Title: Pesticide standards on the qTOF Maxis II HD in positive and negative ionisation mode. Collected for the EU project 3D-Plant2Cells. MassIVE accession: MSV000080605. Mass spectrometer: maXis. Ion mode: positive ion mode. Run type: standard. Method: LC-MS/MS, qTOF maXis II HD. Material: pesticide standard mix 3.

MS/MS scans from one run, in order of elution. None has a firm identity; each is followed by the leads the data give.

add_spectrum(spectrum=1, precursor_mz=178.1232, rt_s=108, moz=[178.1223, 161.0620, 119.0486, 92.0571, 91.0540, 91.0280], height=[270, 22, 345, 20, 999, 25], annotation=["C11H16NO+ precursor", "", "C8H7O+ (loss of C3H9N)", "", "C7H7+ (loss of C4H9NO)", ""])
Interpretation: Tentative composition C11H16NO+. This spectrum alone may not be enough to confirm it. Estimated probability 0.82.
Chance of each structure for C11H16NO [M]+: (2-formylphenyl)methyl-trimethylazanium, C[N+](C)(C)Cc1ccccc1C=O: 27%; (4-formylphenyl)methyl-trimethylazanium, C[N+](C)(C)Cc1ccc(C=O)cc1: 18%; trimethyl-(2-oxo-1-phenylethyl)azanium, C[N+](C)(C)C(C=O)c1ccccc1: 4%; trimethyl(phenacyl)azanium, C[N+](C)(C)CC(=O)c1ccccc1: 4%; none of these: 47%

add_spectrum(spectrum=2, precursor_mz=199.1813, rt_s=136, moz=[199.1817, 194.9925, 181.0325, 176.9816, 174.9836, 157.1017, 156.0582, 148.9777, 137.9999, 137.0319, 126.9588, 119.0246, 105.0461, 103.0588, 100.0192, 90.9487, 89.0720, 85.9226, 75.0438, 72.0437], height=[999, 30, 26, 55, 30, 21, 19, 18, 42, 21, 18, 21, 40, 22, 21, 30, 123, 21, 19, 387], annotation=["C11H23N2O+ precursor", "", "", "", "", "", "", "", "", "", "", "", "", "", "", "", "C3H9N2O+ (loss of C8H14)", "", "", "C3H6NO+ (loss of C8H17N)"])
Interpretation: [M+H]+ of C11H22N2O; best candidate, uncertain: Cycluron, CN(C)C(=O)NC1CCCCCCC1. Class: Organic carbonic acids and derivatives. Estimated probability 0.70.
Chance of each structure for C11H22N2O [M+H]+: Cycluron, CN(C)C(=O)NC1CCCCCCC1: 70%; none of these: 30%

add_spectrum(spectrum=3, precursor_mz=225.1358, rt_s=137, moz=[225.1354, 181.1463, 169.1183, 168.1139, 168.0742, 152.0704, 136.0883, 127.0158, 124.0470, 123.0448, 121.0672, 110.0316, 109.0280, 107.0474, 106.0475, 105.0444, 96.0525, 95.0499, 85.0766, 81.0318, 72.0443, 71.0602], height=[235, 395, 50, 999, 126, 54, 201, 89, 519, 370, 50, 90, 51, 173, 144, 351, 194, 435, 121, 74, 993, 88], annotation=["C10H17N4O2+ precursor", "", "", "C8H14N3O+ (loss of C2H3NO)", "", "C8H10NO2+ (loss of C2H7N3)", "", "", "", "C7H7O2+ (loss of C3H10N4)", "", "", "C6H5O2+ (loss of C4H12N4)", "C5H5N3+•", "", "C6H5N2+ (loss of C4H12N2O2)", "", "C6H7O+ (loss of C4H10N4O)", "C4H9N2+ (loss of C6H8N2O2)", "", "C3H6NO+ (loss of C7H11N3O)", "C3H7N2+ (loss of C7H10N2O2)"])
Interpretation: Tentative composition C10H17N4O2+. Estimated probability 0.56.
Chance of each structure for C10H16N4O2 [M+H]+: Desmethyl-Pirimicarb, CNc1nc(C)c(C)c(OC(=O)N(C)C)n1: 21%; none of these: 79%

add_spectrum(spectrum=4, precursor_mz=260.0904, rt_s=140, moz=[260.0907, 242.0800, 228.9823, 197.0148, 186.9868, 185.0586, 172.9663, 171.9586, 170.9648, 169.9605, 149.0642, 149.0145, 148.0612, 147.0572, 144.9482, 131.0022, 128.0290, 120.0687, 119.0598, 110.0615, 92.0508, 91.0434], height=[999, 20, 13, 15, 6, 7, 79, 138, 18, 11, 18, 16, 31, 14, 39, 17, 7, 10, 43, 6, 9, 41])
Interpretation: Composition C12H15NNaO4+; not identified further. Another ion of the same compound would help confirm this.

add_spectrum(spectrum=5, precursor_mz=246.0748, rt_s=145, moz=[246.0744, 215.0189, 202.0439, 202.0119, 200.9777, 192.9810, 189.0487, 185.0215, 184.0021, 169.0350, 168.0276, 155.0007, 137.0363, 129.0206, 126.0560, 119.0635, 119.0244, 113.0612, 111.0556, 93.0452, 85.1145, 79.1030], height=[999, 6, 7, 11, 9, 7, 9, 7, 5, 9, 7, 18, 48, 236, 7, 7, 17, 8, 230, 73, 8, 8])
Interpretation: Composition C11H13NNaO4+; not identified further. Another ion of the same compound would help confirm this.

add_spectrum(spectrum=6, precursor_mz=167.0706, rt_s=147, moz=[124.0469, 123.0444, 121.0283, 109.0288, 106.0487, 105.0444, 96.0527, 95.0495, 93.0358, 81.0326, 77.0383, 74.9318], height=[25, 608, 35, 82, 42, 999, 46, 992, 34, 156, 284, 21], annotation=["", "C7H7O2+ (loss of C2H4O)", "", "C6H5O2+ (loss of C3H6O)", "", "", "", "C6H7O+ (loss of C3H4O2)", "", "", "C6H5+ (loss of C3H6O3)", ""])
Interpretation: Composition C9H11O3+; not identified further. Possibly formed in the source. Estimated probability 1.00.

add_spectrum(spectrum=7, precursor_mz=232.0952, rt_s=155, moz=[232.0955, 213.0842, 188.0328, 173.0326, 168.0264, 160.0377, 159.9718, 148.0281, 145.0266, 140.0315, 137.0718, 133.0266, 132.9600, 123.0343, 120.0450, 105.0446, 97.1029, 95.0504, 94.0655, 92.0511, 77.0396, 72.0441], height=[61, 33, 63, 53, 116, 268, 125, 24, 311, 88, 392, 38, 31, 27, 68, 160, 26, 52, 535, 28, 37, 999], annotation=["C11H15NNaO3+ precursor", "", "C8H7NNaO3+ (loss of C3H8)", "", "", "C7H7NNaO2+ (loss of C4H8O)", "", "", "C7H6NaO2+ (loss of C4H9NO)", "C4H7NNaO3+ (loss of C7H8)", "", "", "", "", "C7H6NO+ (loss of C4H9NaO2)", "", "", "", "C6H8N+ (loss of C5H7NaO3)", "", "", "C3H6NO+ (loss of C8H9NaO2)"])
Interpretation: Tentatively Propoxur, CNC(=O)Oc1ccccc1OC(C)C or a related isomer (C11H15NO3, [M+Na]+). Class: Benzene and substituted derivatives. Estimated probability 0.58.
Chance of each structure for C11H15NO3 [M+Na]+: Propoxur, CNC(=O)Oc1ccccc1OC(C)C: 43%; none of these: 57%

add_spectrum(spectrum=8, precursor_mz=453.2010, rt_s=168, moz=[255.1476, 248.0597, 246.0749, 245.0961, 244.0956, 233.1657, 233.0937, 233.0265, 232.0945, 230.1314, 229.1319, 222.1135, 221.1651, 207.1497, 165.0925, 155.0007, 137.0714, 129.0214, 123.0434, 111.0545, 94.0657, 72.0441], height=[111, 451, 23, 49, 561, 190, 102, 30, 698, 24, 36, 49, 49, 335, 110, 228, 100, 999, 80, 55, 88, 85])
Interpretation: Small ions: 137.0714 C7H9N2O+, 94.0657 C6H8N+, 72.0441 C3H6NO+.
